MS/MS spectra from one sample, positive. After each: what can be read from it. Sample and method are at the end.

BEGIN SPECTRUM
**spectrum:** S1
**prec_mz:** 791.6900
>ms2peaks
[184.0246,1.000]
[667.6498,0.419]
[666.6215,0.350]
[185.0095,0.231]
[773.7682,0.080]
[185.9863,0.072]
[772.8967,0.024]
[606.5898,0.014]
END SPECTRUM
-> Tentative composition C45H94N2O6P+. What was isolated is the M+2 isotope of that ion. RT = 1422 s

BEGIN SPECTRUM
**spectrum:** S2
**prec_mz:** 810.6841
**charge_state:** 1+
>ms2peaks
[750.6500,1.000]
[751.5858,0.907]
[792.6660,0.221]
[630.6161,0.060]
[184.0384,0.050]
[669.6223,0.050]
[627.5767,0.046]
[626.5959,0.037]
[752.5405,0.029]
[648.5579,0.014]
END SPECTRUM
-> Tentative composition C48H92NO8+. This scan alone may not settle the call. Some main peaks are unassigned, so the spectrum may be mixed. RT = 1418 s

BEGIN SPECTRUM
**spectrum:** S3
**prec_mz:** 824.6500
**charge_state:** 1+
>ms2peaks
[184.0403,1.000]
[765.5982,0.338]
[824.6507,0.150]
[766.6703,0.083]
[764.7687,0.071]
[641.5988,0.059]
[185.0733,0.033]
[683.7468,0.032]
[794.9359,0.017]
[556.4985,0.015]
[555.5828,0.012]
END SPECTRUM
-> Composition C48H91NO7P+; not identified further. This scan alone may not settle the call. RT = 1357 s

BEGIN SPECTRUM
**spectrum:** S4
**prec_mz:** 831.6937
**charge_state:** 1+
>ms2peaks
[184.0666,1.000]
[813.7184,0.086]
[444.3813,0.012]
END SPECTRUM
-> Tentative composition C47H96N2O7P+. This scan alone may not settle the call. RT = 1356 s

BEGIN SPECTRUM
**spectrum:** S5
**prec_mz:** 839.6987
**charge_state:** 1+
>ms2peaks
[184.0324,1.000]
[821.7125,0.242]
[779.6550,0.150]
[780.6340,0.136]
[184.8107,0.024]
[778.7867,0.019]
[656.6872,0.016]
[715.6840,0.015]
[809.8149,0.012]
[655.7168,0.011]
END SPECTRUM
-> Composition C49H96N2O6P+; not identified further. This scan alone may not settle the call. RT = 1403 s

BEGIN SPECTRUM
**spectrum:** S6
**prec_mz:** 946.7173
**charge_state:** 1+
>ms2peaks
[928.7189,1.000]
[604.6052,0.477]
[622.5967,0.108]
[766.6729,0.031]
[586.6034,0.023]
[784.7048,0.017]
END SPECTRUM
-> Composition C52H100NO13+; not identified further. This scan alone may not settle the call. RT = 1390 s

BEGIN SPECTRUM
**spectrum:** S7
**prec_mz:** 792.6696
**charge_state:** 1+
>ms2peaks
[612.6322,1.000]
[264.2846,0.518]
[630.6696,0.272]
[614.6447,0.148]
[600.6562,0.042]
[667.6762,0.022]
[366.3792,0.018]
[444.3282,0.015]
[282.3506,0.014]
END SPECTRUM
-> Composition C48H90NO7+; not identified further. This scan alone may not settle the call. RT = 1411 s

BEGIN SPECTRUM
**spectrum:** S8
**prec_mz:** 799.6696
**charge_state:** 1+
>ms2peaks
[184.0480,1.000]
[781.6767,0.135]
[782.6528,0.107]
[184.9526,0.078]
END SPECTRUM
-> Tentative composition C46H92N2O6P+. This scan alone may not settle the call. RT = 1360 s

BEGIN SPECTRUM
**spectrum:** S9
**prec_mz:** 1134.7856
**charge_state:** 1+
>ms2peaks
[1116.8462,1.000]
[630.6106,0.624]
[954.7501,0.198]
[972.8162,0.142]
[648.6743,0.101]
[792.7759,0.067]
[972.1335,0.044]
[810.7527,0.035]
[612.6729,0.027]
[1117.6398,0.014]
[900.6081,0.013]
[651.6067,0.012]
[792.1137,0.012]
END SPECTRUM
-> Tentative composition C60H112NO18+. RT = 1368 s

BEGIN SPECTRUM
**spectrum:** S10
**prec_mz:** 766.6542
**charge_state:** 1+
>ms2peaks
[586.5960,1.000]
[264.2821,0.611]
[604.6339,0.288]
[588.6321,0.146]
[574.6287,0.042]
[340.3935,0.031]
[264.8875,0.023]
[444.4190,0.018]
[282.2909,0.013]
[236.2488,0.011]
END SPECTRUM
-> Tentative composition C46H88NO7+. RT = 1413 s

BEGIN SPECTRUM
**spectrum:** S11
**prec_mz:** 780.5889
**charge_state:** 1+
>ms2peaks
[392.2794,1.000] "C23H38NO4+"
[389.2917,0.372] "C24H39NO3+•"
[762.6072,0.123]
[639.5452,0.050] "C39H76O4P+"
[294.2846,0.022]
[512.3169,0.016]
END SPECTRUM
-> Composition C45H83NO7P+; not identified further. Class: Glycerophospholipids. This scan alone may not settle the call. Estimated probability 0.92. RT = 1367 s

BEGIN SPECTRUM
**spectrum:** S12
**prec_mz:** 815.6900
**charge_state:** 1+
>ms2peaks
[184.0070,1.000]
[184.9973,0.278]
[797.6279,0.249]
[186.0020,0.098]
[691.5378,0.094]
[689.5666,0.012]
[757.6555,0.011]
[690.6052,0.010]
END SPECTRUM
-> Tentative composition C47H94N2O6P+. What was isolated is the M+2 isotope of that ion. Estimated probability 0.51. RT = 1385 s

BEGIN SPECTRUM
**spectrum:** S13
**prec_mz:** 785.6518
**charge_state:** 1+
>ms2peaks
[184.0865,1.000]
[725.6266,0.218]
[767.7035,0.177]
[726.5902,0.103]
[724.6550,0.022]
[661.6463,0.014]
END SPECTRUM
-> Likely formula C45H89N2O6P ([M+H]+, ion C45H90N2O6P+). This scan alone may not settle the call. Estimated probability 0.85. RT = 1359 s

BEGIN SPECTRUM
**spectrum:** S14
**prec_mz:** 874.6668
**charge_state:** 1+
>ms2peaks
[184.0640,1.000]
[815.6287,0.109] "C50H88O6P+ (C2H5NO lost)"
[814.6100,0.109] "C49H85NO6P+ (C3H8O lost)"
[564.5280,0.029]
[691.7104,0.025]
[813.7568,0.013]
END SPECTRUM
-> Probably PC O-44:7, C52H92NO7P, as [M+H]+. This scan alone may not settle the call. Estimated probability 0.71. RT = 1364 s

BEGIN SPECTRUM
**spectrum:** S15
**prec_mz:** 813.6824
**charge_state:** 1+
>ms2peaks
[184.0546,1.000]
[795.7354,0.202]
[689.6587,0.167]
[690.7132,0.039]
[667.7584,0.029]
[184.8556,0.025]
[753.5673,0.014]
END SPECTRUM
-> Tentative composition C47H94N2O6P+. This scan alone may not settle the call. Some main peaks are unassigned, so the spectrum may be mixed. RT = 1381 s

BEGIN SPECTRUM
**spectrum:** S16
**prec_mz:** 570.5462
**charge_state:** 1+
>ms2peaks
[570.5466,1.000] "C35H72NO4+ precursor"
[95.0852,0.264] "C7H11+"
[109.1010,0.168] "C8H13+"
[272.2964,0.165]
[225.2213,0.155] "C15H29O+"
[135.1168,0.115] "C10H15+"
[121.1011,0.112] "C9H13+"
[123.1168,0.087] "C9H15+"
[254.2859,0.073]
[97.1011,0.065] "C7H13+"
[149.1324,0.052] "C11H17+"
[111.1171,0.043] "C8H15+"
[137.1325,0.037] "C10H17+"
[96.0917,0.030]
[107.0855,0.027] "C8H11+"
[151.1482,0.025] "C11H19+"
[93.0695,0.024] "C7H9+"
[207.2104,0.024] "C15H27+"
[172.2077,0.023]
[299.2578,0.022] "C18H35O3+"
[125.1328,0.019] "C9H17+"
[139.1120,0.018] "C9H15O+"
END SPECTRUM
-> Tentative composition C35H72NO4+. This scan alone may not settle the call. Estimated probability 0.75. RT = 1363 s

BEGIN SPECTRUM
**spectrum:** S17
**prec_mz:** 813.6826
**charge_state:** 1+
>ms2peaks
[184.0432,1.000]
[753.6528,0.371] "C46H90O5P+ (CH4N2O lost)"
[795.6938,0.203]
[754.5897,0.111]
[752.7766,0.035]
[184.8098,0.016]
[629.7920,0.012]
END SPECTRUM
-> Tentative composition C47H94N2O6P+. Estimated probability 0.59. RT = 1424 s

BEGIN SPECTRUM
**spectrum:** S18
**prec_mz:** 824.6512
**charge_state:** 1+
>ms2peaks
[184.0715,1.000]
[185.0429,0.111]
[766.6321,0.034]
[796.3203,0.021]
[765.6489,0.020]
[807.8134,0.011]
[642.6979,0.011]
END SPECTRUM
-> Composition C48H91NO7P+; not identified further. RT = 1383 s

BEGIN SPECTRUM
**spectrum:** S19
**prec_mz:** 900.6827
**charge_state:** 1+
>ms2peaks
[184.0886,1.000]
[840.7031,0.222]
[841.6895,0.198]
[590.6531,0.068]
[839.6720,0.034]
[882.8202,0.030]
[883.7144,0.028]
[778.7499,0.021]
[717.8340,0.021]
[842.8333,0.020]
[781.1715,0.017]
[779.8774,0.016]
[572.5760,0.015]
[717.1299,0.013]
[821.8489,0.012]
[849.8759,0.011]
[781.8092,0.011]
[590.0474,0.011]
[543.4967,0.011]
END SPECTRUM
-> Probably PC O-46:8, C54H94NO7P, as [M+H]+. This scan alone may not settle the call. Estimated probability 0.71. RT = 1375 s

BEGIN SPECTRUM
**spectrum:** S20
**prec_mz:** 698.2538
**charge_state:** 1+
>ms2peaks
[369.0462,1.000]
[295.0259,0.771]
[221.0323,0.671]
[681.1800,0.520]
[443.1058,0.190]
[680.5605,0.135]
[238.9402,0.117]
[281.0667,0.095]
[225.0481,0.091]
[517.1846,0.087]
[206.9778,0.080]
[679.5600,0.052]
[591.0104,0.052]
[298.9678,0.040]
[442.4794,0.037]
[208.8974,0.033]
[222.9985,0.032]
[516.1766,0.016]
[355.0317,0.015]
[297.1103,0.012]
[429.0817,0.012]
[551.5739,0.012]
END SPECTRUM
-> Reads as siloxane background ion. This scan alone may not settle the call. Estimated probability 0.93. RT = 1392 s

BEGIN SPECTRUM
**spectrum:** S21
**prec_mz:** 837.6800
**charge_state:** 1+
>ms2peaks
[654.6143,1.000] "C42H81NNaO2+"
[778.6069,0.560] "C44H86NNaO6P+ (C3H9N lost)"
[146.9818,0.197] "C2H5NaO4P+"
[653.6020,0.081]
[632.6341,0.064] "C42H82NO2+"
[837.6791,0.052] "C47H95N2NaO6P+ precursor"
[777.5959,0.029]
[652.5950,0.019]
[184.0733,0.011]
END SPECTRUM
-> Probably SM 42:1;O2, C47H95N2O6P, as [M+Na]+. Estimated probability 0.87. RT = 1420 s

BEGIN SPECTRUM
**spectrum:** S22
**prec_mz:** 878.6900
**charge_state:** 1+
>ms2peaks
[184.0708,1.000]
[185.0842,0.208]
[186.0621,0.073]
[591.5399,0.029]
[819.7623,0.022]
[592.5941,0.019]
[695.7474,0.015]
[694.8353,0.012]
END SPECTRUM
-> Tentative composition C52H95NO7P+. What was isolated is the M+2 isotope of that ion. RT = 1389 s

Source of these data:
Species: Homo sapiens
Instrument: LTQ Velos ETD
Study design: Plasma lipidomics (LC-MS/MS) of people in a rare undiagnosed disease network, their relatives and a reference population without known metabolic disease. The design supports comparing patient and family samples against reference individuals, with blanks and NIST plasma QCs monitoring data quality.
Method: LC-MS/MS lipidomics positive mode
Material: blood plasma
Clinical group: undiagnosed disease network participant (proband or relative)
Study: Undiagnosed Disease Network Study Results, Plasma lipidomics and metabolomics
